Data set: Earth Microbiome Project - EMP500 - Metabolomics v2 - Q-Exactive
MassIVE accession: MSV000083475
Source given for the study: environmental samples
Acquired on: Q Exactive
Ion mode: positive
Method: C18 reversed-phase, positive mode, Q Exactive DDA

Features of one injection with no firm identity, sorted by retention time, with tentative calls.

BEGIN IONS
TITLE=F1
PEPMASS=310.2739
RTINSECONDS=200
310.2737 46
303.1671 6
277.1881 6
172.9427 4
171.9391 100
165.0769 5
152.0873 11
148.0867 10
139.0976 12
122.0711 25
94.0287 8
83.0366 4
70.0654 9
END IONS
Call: Ion formula probably C19H36NO2+. Much of the strong signal is not assigned to this ion.

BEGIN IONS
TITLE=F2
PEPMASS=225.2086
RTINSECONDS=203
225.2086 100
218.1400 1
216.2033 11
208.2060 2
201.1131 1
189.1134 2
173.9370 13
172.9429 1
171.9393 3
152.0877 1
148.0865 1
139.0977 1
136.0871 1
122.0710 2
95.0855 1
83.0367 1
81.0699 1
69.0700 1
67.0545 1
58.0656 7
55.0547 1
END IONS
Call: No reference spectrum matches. No formula scored well. Low-mass fragments fit 139.0977 C6H11N4+, 58.0656 C3H8N+.

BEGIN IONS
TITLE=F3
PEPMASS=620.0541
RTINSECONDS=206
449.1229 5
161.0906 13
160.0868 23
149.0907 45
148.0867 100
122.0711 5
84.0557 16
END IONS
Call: C22H25Br2N10O2+; most likely C22H24Br2N10O2 as [M+H]+. No structure assigned. What was isolated is the M+1 isotope of that ion. (p = 0.80)

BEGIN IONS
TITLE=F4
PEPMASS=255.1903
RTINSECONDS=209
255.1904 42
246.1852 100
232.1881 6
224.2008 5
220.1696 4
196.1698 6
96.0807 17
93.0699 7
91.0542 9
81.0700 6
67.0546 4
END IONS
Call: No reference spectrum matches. No formula scored well. Low-mass fragments fit 96.0807 C6H10N+, 93.0699 C7H9+, 81.0700 C6H9+.

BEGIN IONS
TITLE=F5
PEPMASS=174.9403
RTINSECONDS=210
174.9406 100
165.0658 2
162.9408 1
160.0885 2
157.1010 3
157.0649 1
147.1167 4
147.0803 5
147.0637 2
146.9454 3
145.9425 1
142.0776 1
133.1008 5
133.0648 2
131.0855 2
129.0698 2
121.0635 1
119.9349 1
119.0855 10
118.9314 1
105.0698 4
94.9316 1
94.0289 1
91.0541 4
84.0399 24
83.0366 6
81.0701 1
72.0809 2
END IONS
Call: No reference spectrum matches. No formula scored well. Mass differences fit CO to 146.9454.

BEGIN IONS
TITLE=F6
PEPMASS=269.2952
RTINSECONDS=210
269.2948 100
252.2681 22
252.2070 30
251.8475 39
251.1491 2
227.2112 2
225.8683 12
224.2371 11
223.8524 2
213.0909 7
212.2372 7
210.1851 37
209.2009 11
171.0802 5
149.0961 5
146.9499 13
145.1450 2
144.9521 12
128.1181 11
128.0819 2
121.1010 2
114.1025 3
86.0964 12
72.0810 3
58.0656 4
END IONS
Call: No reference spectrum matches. No formula scored well. Mass differences fit NH3 to 252.2681, C2H7N to 224.2371. Low-mass fragments fit 86.0964 C5H12N+, 72.0810 C4H10N+, 58.0656 C3H8N+. Possible markers: 86.0964 (leucine or isoleucine immonium).

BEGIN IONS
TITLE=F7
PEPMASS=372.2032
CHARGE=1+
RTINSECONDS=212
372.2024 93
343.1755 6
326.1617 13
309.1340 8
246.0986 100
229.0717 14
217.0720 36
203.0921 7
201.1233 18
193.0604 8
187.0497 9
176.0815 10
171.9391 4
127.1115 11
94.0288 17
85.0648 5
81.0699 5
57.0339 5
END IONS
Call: Ion formula probably C19H26N5O3+. This scan alone may not settle the call. (p = 0.64).
Assigned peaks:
- m/z 57.0339 C3H5O+
- m/z 81.0699 C6H9+
- m/z 85.0648 C5H9O+
- m/z 94.0288 C5H4NO+
- m/z 127.1115 C8H15O+
- m/z 176.0815 C9H10N3O+ (C10H16N2O2 lost)
- m/z 187.0497 C10H7N2O2+ (C9H19N3O lost)
- m/z 193.0604 C9H9N2O3+ (C10H17N3 lost)
- m/z 201.1233 C9H17N2O3+ (C10H9N3 lost)
- m/z 203.0921 C10H11N4O+ (C9H15NO2 lost)
- m/z 217.0720 C10H9N4O2+ (C9H17NO lost)
- m/z 229.0717 C11H9N4O2+ (C8H17NO lost)
- m/z 246.0986 C11H12N5O2+ (C8H14O lost)
- m/z 309.1340 C17H17N4O2+ (C2H9NO lost)
- m/z 326.1617 C17H20N5O2+ (C2H6O lost)
- m/z 343.1755 C18H23N4O3+ (CH3N lost)
- m/z 372.2024 C19H26N5O3+ (precursor)

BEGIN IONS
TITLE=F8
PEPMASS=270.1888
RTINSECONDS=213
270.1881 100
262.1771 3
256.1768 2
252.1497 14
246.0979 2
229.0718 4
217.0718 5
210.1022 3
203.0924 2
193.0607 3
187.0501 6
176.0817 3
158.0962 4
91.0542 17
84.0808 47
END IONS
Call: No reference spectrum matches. No formula scored well. Low-mass fragments fit 84.0808 C5H10N+. Possible markers: 84.0808 (lysine or pipecolate immonium).

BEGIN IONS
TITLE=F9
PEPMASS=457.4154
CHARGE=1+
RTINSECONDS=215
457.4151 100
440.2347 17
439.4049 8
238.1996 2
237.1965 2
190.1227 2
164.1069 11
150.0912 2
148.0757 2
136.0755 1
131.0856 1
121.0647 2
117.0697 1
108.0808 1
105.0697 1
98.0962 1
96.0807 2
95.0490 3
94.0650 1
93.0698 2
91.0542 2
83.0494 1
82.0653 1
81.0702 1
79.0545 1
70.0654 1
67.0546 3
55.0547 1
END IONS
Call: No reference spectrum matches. No formula scored well. Mass differences fit H2O to 439.4049. Low-mass fragments fit 164.1069 C10H14NO+, 150.0912 C9H12NO+, 136.0755 C8H10NO+, 131.0856 C10H11+, 121.0647 C8H9O+, 117.0697 C9H9+, 108.0808 C7H10N+, 105.0697 C8H9+, 98.0962 C6H12N+, 96.0807 C6H10N+, 95.0490 C6H7O+, 94.0650 C6H8N+, 93.0698 C7H9+, 91.0542 C7H7+, 83.0494 C5H7O+, 82.0653 C5H8N+, 81.0702 C6H9+, 79.0545 C6H7+, 70.0654 C4H8N+, 67.0546 C5H7+, 55.0547 C4H7+.

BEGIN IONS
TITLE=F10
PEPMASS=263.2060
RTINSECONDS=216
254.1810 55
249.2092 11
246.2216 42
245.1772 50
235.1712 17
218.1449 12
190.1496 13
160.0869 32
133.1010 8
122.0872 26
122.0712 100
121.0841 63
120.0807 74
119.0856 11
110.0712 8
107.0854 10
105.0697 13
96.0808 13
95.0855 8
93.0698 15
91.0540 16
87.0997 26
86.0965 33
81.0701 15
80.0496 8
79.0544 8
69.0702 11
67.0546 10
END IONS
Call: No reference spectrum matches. No formula scored well. Low-mass fragments fit 86.0965 C5H12N+. Possible markers: 86.0965 (leucine or isoleucine immonium).

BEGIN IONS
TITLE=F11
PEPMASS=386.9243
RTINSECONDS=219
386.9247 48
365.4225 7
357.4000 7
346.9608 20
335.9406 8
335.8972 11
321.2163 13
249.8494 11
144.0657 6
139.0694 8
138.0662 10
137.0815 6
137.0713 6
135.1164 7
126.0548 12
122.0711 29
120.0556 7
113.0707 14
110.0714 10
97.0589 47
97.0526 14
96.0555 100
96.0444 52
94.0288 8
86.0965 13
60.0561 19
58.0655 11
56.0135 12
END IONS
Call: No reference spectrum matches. No formula scored well. Low-mass fragments fit 144.0657 C6H10NO3+, 138.0662 C6H8N3O+, 137.0815 C6H9N4+, 137.0713 C7H9N2O+, 135.1164 C10H15+, 126.0548 C6H8NO2+, 122.0711 C6H8N3+, 120.0556 C6H6N3+, 113.0707 C5H9N2O+, 110.0714 C5H8N3+, 96.0555 C4H6N3+, 96.0444 C5H6NO+, 94.0288 C5H4NO+, 86.0965 C5H12N+, 58.0655 C3H8N+, 56.0135 C2H2NO+.

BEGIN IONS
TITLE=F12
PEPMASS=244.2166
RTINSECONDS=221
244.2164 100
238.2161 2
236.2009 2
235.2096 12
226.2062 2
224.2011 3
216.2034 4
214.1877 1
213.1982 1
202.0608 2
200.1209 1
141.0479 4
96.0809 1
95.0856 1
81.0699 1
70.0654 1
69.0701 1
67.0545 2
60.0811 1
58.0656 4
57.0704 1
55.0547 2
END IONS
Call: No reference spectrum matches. No formula scored well. Mass differences fit H2O to 226.2062.

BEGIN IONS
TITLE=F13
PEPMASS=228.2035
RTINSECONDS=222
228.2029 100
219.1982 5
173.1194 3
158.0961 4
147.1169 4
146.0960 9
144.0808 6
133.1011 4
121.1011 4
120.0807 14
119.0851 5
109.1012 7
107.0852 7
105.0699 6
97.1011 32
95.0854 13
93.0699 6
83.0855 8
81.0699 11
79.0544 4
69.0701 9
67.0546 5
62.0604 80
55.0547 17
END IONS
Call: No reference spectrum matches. No formula scored well. Low-mass fragments fit 62.0604 C2H8NO+.

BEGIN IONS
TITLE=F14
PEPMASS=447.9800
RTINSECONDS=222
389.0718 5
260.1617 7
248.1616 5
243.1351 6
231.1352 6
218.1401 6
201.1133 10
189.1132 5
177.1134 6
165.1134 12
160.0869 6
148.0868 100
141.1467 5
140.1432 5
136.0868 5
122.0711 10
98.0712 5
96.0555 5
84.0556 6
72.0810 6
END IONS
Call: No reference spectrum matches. No formula scored well. Low-mass fragments fit 165.1134 C8H13N4+, 160.0869 C9H10N3+, 148.0868 C8H10N3+, 140.1432 C9H18N+, 122.0711 C6H8N3+, 98.0712 C4H8N3+, 84.0556 C3H6N3+, 72.0810 C4H10N+.

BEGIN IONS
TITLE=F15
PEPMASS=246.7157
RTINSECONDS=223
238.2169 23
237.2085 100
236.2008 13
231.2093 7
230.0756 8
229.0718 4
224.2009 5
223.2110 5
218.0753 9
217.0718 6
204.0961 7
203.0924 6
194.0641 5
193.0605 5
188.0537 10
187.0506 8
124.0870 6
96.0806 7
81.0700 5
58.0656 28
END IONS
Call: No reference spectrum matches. No formula scored well.

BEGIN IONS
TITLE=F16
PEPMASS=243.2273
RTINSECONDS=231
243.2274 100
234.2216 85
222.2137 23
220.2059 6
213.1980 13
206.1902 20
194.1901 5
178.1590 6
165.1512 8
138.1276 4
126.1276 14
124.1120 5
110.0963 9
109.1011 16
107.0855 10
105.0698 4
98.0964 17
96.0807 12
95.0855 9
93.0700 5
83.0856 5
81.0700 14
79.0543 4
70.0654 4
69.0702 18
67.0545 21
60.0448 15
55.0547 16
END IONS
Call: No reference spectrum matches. No formula scored well.

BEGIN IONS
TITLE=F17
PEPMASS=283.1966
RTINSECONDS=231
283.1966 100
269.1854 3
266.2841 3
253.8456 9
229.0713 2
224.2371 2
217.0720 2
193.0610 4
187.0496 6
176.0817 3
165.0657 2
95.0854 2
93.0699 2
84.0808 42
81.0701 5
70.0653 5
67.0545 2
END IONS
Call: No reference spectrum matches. No formula scored well. Low-mass fragments fit 84.0808 C5H10N+, 81.0701 C6H9+, 70.0653 C4H8N+, 67.0545 C5H7+. Possible markers: 84.0808 (lysine or pipecolate immonium).

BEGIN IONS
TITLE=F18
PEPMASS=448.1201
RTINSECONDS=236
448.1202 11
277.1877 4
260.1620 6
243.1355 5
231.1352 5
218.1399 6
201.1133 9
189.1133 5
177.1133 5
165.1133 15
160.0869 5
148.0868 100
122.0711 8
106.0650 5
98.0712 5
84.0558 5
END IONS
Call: C17H23BrN9O+; most likely C17H22BrN9O as [M+H]+. No structure assigned. (p = 0.78).
Possible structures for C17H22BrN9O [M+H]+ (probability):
- NCC1C(CNC(=O)c2cc(Br)c[nH]2)C(c2cnc(N)[nH]2)C1c1cnc(N)[nH]1 (in silico) (11%)
- NCC1C(c2cnc(N)[nH]2)C(CNC(=O)c2cc(Br)c[nH]2)C1c1cnc(N)[nH]1 (in silico) (3%)
- other (86%)
Assigned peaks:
- m/z 84.0558 C3H6N3+
- m/z 98.0712 C4H8N3+
- m/z 106.0650 C7H8N+
- m/z 122.0711 C6H8N3+
- m/z 148.0868 C8H10N3+
- m/z 160.0869 C9H10N3+
- m/z 165.1133 C8H13N4+
- m/z 189.1133 C10H13N4+
- m/z 201.1133 C11H13N4+
- m/z 218.1399 C11H16N5+
- m/z 231.1352 C11H15N6+
- m/z 243.1355 C12H15N6+
- m/z 260.1620 C12H18N7+ (C5H5BrN2O lost)
- m/z 277.1877 C12H21N8+ (C5H2BrNO lost)
- m/z 448.1202 C17H23BrN9O+ (precursor)

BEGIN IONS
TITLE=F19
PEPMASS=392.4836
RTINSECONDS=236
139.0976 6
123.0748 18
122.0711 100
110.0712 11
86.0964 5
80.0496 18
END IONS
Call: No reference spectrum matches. No formula scored well. Low-mass fragments fit 139.0976 C6H11N4+, 122.0711 C6H8N3+, 110.0712 C5H8N3+, 86.0964 C5H12N+, 80.0496 C5H6N+.
